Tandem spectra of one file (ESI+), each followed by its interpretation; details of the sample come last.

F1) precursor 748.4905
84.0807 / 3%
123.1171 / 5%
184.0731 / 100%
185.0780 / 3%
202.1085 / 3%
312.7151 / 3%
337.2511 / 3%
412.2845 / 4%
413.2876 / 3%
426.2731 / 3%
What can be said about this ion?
Likely formula C42H70NO8P ([M+H]+, ion C42H71NO8P+). Estimated probability 0.72. The spectrum may be mixed. RT = 5.3 min CE 30.
Peak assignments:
123.1171 C9H15+
184.0731 C5H15NO4P+

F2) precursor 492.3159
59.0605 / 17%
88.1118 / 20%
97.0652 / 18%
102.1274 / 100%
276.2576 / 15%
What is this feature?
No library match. No confident formula. By mass alone: 102.1274 C6H16N+, 88.1118 C5H14N+, 59.0605 C2H7N2+. The spectrum may be mixed. RT = 5.6 min CE 30.

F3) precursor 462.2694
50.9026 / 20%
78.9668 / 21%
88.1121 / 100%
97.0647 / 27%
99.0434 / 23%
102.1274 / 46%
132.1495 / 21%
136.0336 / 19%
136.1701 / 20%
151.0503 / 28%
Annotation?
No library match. No confident formula. By mass alone: 132.1495 C6H18N3+, 102.1274 C6H16N+, 99.0434 C5H7O2+, 97.0647 C6H9O+, 88.1121 C5H14N+. The spectrum may be mixed. RT = 5.7 min CE 30.

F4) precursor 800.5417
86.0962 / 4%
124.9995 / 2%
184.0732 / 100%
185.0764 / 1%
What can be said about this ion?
Likely formula C43H78NO10P ([M+H]+, ion C43H79NO10P+). Estimated probability 0.78. RT = 6.0 min CE 30.
Peak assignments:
184.0732 C5H15NO4P+

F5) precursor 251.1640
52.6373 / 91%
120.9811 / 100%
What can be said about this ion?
Tentative composition C15H23O3+. Another ion of the same compound would help confirm this. Some main peaks are unassigned, so the spectrum may be mixed. RT = 6.1 min CE 30.

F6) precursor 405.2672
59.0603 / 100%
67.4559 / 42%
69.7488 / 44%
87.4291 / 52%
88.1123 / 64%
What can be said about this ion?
Tentative composition C20H38NO7+. What was isolated is the M+1 isotope of that ion. The spectrum may be mixed. RT = 6.2 min CE 30.

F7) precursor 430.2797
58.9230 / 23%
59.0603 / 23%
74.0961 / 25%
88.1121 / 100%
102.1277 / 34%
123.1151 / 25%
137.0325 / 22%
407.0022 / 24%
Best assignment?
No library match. No confident formula. By mass alone: 102.1277 C6H16N+, 88.1121 C5H14N+, 74.0961 C4H12N+, 59.0603 C2H7N2+. The spectrum may be mixed. RT = 6.2 min CE 30.

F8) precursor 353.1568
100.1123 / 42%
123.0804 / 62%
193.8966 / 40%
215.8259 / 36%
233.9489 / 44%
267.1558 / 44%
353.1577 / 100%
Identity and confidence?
Tentative composition C16H26NaO7+. The spectrum may be mixed. RT = 6.3 min CE 30.

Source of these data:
Sample origin: Caenorhabditis elegans
Mass spectrometer: Thermo Orbitrap ID-X Tribrid
Material: whole worms (day 1 adults)
Time: day 1 adult
Genotype: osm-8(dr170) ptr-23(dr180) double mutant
Medium: NGM plates with OP50, 51 mM NaCl
Method: positive mode lipidomics, C18
Run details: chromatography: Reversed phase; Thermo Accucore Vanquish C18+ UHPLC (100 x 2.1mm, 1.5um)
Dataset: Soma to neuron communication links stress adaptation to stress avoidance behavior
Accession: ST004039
